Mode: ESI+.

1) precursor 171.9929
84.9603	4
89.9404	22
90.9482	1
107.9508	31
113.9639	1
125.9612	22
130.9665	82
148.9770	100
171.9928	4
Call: Likely inorganic or metal-containing ion. Confidence 0.80. RT 2.2 min.

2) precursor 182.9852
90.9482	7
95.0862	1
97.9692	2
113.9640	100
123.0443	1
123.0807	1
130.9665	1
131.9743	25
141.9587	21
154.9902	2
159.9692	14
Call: Likely inorganic or metal-containing ion. Confidence 0.80. RT 2.3 min.

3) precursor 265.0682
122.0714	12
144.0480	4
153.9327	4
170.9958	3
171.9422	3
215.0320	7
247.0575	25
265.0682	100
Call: Likely formula C11H14O6 ([M+Na]+, ion C11H14NaO6+). Class: Prenol lipids. Confidence 0.80. RT 2.2 min.
Peak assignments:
  265.0682 C11H14NaO6+ precursor
  247.0575 C11H12NaO5+ (loss of H2O)

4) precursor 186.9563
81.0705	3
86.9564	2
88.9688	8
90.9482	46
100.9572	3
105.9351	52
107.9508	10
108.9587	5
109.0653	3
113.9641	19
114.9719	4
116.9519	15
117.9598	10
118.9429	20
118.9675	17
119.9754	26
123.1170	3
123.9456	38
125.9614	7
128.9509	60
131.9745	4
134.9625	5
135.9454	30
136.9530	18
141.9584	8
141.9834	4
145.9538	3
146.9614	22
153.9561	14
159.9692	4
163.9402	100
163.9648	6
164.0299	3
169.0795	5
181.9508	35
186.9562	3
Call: Likely inorganic or metal-containing ion. Confidence 0.80. RT 2.3 min.

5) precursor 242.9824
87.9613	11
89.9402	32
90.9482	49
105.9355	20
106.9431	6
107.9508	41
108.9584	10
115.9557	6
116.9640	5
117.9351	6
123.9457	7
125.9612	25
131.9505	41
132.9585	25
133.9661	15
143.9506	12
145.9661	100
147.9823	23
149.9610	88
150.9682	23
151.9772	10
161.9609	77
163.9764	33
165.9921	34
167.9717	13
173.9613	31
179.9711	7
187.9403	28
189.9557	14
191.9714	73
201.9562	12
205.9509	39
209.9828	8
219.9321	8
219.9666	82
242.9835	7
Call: Likely inorganic or metal-containing ion. Confidence 0.80. RT 2.2 min.

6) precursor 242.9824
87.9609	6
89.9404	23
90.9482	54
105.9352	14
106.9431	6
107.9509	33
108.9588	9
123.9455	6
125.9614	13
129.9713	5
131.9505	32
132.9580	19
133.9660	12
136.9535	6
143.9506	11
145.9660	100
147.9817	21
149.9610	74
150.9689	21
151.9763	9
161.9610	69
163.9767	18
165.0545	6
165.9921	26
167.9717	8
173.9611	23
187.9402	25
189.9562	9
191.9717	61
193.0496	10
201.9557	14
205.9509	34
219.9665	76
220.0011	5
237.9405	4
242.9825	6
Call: Likely inorganic or metal-containing ion. Confidence 0.80. RT 2.3 min.

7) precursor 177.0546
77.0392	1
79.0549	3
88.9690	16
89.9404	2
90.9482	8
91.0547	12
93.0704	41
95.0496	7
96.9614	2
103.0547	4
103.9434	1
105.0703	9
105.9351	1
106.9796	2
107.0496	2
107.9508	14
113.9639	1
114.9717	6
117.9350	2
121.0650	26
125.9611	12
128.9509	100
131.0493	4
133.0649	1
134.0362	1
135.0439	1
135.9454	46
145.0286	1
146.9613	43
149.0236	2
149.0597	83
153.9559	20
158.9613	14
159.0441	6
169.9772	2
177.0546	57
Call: Best ion formula, uncertain: C10H9O3+. Much of the strong signal is not assigned to this ion. RT 2.2 min.

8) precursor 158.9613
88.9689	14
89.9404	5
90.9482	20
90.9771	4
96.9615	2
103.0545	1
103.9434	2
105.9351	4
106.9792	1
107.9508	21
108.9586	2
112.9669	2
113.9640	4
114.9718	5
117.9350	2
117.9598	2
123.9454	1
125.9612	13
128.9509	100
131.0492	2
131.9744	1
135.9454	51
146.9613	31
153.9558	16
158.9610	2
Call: Likely inorganic or metal-containing ion. Confidence 0.80. RT 2.2 min.

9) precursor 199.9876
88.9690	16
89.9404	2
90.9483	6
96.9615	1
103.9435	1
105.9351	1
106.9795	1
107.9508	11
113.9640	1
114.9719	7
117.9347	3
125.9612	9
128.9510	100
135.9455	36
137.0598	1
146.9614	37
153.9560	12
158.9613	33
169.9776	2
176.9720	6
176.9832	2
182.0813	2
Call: Likely inorganic or metal-containing ion. Confidence 0.80. RT 2.3 min.

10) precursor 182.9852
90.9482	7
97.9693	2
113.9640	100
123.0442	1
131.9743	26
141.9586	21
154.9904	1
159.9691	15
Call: Likely inorganic or metal-containing ion. Confidence 0.80. RT 2.2 min.

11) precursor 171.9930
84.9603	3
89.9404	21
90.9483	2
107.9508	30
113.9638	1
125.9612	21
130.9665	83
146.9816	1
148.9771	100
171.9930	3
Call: Likely inorganic or metal-containing ion. Confidence 0.80. RT 2.3 min.

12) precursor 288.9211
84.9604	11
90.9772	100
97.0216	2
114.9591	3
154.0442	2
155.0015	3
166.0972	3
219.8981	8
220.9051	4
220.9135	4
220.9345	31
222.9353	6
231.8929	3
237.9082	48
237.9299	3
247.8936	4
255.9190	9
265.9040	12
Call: Likely inorganic or metal-containing ion. Confidence 0.80. RT 2.3 min.

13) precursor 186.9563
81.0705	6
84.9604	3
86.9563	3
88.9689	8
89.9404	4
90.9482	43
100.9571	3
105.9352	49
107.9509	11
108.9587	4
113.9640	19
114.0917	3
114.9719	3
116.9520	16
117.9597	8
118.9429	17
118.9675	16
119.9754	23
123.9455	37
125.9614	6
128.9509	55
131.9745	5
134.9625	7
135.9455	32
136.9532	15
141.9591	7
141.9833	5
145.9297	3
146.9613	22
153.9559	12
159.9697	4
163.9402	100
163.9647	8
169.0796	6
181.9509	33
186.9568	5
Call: Likely inorganic or metal-containing ion. Confidence 0.80. RT 2.2 min.

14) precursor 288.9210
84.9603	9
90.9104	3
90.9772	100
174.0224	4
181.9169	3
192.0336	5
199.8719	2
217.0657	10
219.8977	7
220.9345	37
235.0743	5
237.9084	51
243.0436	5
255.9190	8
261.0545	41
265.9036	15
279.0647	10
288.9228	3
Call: Likely inorganic or metal-containing ion. Confidence 0.80. RT 2.2 min.

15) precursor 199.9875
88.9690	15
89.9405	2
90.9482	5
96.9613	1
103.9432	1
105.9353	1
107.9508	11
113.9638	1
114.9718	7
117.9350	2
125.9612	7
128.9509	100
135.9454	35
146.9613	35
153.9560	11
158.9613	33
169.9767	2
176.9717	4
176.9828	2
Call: Likely inorganic or metal-containing ion. Confidence 0.80. RT 2.2 min.

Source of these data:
Species: Stachytarpheta cayennensis
MS platform: Q Exactive
This injection: method: C18 reverse phase, positive mode, Q Exactive; material: plant; latitude and longitude as deposited: 21.64 N, 158.06 W; extract: methanol-water (4:1)
Title: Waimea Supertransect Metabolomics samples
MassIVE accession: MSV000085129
